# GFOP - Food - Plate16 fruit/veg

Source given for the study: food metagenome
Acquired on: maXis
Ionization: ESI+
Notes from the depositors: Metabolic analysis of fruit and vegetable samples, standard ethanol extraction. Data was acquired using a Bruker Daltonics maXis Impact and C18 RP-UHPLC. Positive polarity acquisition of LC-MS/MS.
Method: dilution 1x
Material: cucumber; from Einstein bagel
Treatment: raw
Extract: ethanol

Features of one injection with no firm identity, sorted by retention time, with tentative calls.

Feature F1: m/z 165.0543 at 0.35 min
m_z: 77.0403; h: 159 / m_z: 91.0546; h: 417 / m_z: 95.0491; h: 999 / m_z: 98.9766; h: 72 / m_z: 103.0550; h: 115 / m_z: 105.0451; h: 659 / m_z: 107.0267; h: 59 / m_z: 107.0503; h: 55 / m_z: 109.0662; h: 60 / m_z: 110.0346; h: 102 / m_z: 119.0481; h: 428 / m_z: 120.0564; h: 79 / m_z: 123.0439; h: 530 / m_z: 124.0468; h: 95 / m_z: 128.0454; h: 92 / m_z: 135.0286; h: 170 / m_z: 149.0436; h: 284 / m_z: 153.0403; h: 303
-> The ion is C9H9O3+. Another ion of the same compound would help confirm this.

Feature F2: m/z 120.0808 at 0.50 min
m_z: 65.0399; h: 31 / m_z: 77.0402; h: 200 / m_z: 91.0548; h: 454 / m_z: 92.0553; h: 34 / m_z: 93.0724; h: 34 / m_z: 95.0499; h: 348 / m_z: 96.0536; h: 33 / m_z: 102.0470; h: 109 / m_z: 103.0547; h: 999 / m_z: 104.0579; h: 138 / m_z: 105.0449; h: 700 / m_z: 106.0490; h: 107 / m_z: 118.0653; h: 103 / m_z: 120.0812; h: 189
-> The ion is C8H10N+. May be an in-source fragment.

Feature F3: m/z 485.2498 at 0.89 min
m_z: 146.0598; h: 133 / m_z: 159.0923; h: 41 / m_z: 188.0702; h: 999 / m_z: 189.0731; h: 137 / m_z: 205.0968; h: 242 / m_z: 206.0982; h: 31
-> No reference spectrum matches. Candidate ion formulas, none certain: C24H41N2O4S2+, score 0.10.

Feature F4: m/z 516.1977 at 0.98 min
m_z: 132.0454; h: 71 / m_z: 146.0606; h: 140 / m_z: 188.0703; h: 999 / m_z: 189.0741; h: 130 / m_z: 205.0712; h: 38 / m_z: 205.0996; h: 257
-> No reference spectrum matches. Candidate ion formulas, none certain: C28H31NNaO7+, score 0.18.

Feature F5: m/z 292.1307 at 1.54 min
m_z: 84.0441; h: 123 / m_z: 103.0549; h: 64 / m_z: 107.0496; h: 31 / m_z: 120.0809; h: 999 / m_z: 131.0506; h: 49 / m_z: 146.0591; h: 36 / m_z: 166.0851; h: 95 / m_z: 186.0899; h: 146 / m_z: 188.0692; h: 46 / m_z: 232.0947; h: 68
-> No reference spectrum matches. Candidate ion formulas, none certain: C12H23NO5P+, score 0.62. If right, neutral C12H22NO5P, [M+H]+. By mass alone: 120.0809 C8H10N+, 103.0549 C8H7+, 84.0441 C4H6NO+.

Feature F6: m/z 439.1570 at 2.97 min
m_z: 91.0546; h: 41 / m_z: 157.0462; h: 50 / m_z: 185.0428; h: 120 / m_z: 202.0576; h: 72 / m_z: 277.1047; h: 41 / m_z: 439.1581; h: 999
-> Ion formula probably C19H28NaO10+.

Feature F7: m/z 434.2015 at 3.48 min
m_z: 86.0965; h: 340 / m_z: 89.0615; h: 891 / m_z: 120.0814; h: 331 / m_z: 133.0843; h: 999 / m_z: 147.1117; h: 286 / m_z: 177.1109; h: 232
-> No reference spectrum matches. Formula: undetermined. By mass alone: 120.0814 C8H10N+, 86.0965 C5H12N+.

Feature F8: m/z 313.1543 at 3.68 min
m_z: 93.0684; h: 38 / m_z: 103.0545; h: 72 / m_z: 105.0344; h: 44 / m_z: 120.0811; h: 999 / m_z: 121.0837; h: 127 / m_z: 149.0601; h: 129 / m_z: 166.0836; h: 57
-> [M+H]+ of C18H20N2O3; a weak lead is Phe-Phe, NC(Cc1ccccc1)C(=O)NC(Cc1ccccc1)C(=O)O or something close to it.
Ranked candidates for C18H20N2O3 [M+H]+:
Phe-Phe, NC(Cc1ccccc1)C(=O)NC(Cc1ccccc1)C(=O)O (0.64)
NC(Cc1ccccc1)C(=O)NCCOC(=O)c1ccccc1 (in silico) (0.04)
not listed (0.32)

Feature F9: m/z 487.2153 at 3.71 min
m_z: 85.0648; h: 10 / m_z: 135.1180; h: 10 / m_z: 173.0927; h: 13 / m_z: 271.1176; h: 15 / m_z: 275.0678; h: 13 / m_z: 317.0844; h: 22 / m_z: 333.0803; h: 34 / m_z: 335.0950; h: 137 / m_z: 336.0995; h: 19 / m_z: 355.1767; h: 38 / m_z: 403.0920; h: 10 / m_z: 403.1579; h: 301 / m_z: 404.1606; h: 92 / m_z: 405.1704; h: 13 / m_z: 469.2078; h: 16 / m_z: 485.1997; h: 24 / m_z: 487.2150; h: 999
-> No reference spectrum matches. Candidate ion formulas, none certain: C22H32N4NaO7+, score 0.08.

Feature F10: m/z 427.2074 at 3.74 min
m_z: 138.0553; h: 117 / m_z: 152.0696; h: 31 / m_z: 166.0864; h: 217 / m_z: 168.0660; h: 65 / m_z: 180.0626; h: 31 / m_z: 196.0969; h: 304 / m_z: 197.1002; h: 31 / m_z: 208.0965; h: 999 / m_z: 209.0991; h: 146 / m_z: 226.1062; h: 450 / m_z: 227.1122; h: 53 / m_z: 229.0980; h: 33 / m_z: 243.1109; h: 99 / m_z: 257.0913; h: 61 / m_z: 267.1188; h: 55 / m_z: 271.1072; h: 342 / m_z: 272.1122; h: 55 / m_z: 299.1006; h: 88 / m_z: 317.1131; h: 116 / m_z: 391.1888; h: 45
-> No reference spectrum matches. Formula: undetermined. By mass alone: 168.0660 C8H10NO3+, 138.0553 C7H8NO2+.

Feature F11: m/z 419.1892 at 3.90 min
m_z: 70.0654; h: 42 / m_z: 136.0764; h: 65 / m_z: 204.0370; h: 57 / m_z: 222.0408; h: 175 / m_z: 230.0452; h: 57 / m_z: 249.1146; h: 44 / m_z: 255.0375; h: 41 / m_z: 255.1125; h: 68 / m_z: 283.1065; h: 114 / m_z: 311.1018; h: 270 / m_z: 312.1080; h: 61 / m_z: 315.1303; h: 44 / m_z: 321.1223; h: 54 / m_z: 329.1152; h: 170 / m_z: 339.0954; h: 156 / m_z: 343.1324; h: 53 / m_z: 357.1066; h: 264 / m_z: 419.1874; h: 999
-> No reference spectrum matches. Formula: undetermined. By mass alone: 136.0764 C8H10NO+, 70.0654 C4H8N+.

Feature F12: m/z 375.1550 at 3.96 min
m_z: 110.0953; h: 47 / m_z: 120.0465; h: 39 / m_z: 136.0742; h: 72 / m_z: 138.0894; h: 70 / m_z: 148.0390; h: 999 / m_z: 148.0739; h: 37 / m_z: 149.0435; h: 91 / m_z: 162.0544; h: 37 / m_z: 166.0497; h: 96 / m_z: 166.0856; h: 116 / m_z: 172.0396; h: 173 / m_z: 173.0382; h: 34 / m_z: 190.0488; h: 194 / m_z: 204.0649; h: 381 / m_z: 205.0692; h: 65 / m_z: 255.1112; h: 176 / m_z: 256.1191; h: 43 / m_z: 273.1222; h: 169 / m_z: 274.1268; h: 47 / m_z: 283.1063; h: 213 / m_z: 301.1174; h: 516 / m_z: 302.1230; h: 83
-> Likely formula C19H22N2O6 ([M+H]+, ion C19H23N2O6+).

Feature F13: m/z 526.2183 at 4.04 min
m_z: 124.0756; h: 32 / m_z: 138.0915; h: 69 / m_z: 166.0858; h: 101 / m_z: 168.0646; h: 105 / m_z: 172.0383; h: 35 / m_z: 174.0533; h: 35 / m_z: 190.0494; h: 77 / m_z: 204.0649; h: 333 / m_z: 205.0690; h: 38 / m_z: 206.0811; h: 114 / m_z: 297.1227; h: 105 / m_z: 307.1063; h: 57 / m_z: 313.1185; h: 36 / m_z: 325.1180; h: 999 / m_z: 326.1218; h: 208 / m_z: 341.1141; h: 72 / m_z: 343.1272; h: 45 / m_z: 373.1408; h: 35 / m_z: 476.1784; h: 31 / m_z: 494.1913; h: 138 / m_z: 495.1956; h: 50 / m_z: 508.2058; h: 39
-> Likely formula C27H31N3O8 ([M+H]+, ion C27H32N3O8+).

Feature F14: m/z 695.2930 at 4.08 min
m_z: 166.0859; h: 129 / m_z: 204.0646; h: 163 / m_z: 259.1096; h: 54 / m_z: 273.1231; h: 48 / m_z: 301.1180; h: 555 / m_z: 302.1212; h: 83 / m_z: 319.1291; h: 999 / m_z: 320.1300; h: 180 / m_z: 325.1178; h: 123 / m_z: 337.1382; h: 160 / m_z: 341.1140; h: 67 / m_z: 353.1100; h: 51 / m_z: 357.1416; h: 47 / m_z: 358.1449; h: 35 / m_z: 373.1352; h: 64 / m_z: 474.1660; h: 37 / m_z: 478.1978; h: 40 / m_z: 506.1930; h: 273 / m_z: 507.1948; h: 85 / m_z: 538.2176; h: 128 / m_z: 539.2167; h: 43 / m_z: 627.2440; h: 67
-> Ion formula probably C35H43N4O11+. Class: Tetrapyrroles and derivatives.
Ranked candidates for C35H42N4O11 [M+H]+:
COC(=O)C1C(=O)c2c([nH]c(Cc3[nH]c(C=O)c(C)c3CCO)c2C)C1c1[nH]c(CC2NC(=O)C(C(O)CO)=C2C)c(C)c1CC(O)C(=O)O (in silico) (0.05)
COC(=O)C1C(=O)c2c([nH]c(Cc3[nH]c(C=O)c(C)c3CCO)c2C)C1c1[nH]c(CC2NC(=O)C(C(O)CO)=C2C)c(CO)c1CCC(=O)O (in silico) (0.05)
not listed (0.90)

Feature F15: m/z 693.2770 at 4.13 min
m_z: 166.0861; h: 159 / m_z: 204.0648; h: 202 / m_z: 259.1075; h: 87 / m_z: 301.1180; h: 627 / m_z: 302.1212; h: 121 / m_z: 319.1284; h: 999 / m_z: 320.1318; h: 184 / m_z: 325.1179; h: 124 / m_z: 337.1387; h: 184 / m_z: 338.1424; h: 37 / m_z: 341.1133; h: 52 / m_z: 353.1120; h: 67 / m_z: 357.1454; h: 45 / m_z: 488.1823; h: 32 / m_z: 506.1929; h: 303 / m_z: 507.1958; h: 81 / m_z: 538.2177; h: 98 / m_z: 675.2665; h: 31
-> Likely formula C35H40N4O11 ([M+H]+, ion C35H41N4O11+).
Ranked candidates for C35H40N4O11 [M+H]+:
COC(=O)C1C(=O)c2c([nH]c(Cc3[nH]c(C=O)c(C)c3CCO)c2C)C1c1[nH]c(C=C2NC(=O)C(C(O)CO)=C2CO)c(C)c1CCC(=O)O (in silico) (0.11)
not listed (0.89)

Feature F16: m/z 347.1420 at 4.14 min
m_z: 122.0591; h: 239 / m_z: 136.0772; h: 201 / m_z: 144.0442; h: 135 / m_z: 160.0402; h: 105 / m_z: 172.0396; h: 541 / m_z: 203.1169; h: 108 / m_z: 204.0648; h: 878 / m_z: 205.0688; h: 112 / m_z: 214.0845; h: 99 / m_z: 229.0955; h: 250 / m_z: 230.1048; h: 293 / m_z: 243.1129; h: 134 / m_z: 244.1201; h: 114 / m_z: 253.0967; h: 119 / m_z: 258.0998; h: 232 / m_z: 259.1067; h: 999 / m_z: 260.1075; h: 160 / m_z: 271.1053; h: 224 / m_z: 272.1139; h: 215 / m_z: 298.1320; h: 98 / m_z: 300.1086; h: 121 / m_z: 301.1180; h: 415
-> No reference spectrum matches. Formula: undetermined.

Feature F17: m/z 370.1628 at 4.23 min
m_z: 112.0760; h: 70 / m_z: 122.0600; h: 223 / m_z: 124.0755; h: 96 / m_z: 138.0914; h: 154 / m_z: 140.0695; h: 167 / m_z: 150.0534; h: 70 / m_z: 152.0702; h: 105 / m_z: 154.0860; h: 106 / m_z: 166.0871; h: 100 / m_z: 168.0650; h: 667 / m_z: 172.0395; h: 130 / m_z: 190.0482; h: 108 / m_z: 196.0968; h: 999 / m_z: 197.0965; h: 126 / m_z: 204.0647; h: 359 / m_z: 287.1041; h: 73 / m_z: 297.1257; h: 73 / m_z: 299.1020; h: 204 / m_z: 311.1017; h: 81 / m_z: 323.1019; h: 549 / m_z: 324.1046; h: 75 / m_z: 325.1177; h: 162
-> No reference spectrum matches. Formula: undetermined. By mass alone: 166.0871 C9H12NO2+, 112.0760 C6H10NO+.

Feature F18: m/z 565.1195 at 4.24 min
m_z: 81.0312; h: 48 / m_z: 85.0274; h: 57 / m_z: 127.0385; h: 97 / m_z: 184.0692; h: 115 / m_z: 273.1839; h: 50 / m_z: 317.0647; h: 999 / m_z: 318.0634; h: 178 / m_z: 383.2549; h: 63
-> Likely Isorhamnetin 3-(6''-malonylglucoside), COc1cc(-c2oc3cc(O)cc(O)c3c(=O)c2OC2OC(COC(=O)CC(=O)O)C(O)C(O)C2O)ccc1O or a close isomer (C25H24O15, [M+H]+). Class: Flavonoids.
Ranked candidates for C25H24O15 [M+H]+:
Isorhamnetin 3-(6''-malonylglucoside), COc1cc(-c2oc3cc(O)cc(O)c3c(=O)c2OC2OC(COC(=O)CC(=O)O)C(O)C(O)C2O)ccc1O (0.46)
not listed (0.54)

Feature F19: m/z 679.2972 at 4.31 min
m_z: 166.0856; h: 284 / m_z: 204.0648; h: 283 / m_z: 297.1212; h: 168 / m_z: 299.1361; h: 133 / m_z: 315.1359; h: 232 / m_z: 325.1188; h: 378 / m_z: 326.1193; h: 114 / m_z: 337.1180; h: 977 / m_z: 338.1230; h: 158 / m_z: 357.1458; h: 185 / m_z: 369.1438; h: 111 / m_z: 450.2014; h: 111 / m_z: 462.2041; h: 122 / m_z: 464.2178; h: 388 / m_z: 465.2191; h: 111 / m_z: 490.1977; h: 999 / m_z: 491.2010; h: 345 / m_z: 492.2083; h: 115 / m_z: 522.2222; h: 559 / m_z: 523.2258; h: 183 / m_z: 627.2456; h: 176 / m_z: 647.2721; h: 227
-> [M+H]+ of C35H42N4O10; best candidate, uncertain: Hv-NCC-1, COC(=O)C1C(=O)c2c([nH]c(Cc3[nH]c(C=O)c(C)c3CCO)c2C)C1c1[nH]c(CC2NC(=O)C(C(O)CO)=C2C)c(C)c1CCC(=O)O. Class: Tetrapyrroles and derivatives.
Ranked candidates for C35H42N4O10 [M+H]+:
Hv-NCC-1, COC(=O)C1C(=O)c2c([nH]c(Cc3[nH]c(C=O)c(C)c3CCO)c2C)C1c1[nH]c(CC2NC(=O)C(C(O)CO)=C2C)c(C)c1CCC(=O)O (0.68)
not listed (0.32)

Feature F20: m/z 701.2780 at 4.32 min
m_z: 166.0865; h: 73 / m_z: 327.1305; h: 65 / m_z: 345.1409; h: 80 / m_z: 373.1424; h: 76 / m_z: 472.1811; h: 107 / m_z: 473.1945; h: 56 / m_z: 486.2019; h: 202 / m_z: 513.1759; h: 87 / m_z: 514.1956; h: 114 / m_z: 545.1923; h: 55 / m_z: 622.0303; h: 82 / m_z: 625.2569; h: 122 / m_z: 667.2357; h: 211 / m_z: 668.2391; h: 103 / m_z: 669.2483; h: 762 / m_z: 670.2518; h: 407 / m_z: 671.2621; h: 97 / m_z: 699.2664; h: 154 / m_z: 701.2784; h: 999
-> The ion is C35H42N4NaO10+. Another ion of the same compound would help confirm this.

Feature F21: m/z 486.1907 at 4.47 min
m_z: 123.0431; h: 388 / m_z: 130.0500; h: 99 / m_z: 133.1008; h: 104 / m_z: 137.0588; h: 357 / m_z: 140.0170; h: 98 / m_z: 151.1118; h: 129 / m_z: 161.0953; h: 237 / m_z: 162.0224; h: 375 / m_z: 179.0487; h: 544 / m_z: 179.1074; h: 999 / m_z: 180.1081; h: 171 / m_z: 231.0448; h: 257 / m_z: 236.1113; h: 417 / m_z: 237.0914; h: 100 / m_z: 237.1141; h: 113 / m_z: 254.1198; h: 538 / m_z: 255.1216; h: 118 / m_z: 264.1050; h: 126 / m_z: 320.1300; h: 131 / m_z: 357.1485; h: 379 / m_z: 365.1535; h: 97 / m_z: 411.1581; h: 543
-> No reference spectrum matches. Formula: undetermined. Neutral losses: C2H5NO2 to 411.1581, C5H7NO3 to 357.1485. By mass alone: 133.1008 C10H13+, 130.0500 C5H8NO3+.

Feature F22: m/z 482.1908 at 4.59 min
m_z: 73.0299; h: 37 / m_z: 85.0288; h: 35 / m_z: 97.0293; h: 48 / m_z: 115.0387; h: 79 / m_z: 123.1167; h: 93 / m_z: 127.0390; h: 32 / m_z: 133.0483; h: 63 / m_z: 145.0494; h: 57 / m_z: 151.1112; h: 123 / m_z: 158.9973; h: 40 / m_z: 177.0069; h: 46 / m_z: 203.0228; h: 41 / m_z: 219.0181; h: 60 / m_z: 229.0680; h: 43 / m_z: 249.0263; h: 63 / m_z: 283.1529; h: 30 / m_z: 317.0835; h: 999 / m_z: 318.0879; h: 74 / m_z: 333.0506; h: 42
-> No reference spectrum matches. Formula: undetermined. By mass alone: 123.1167 C9H15+, 115.0387 C5H7O3+.
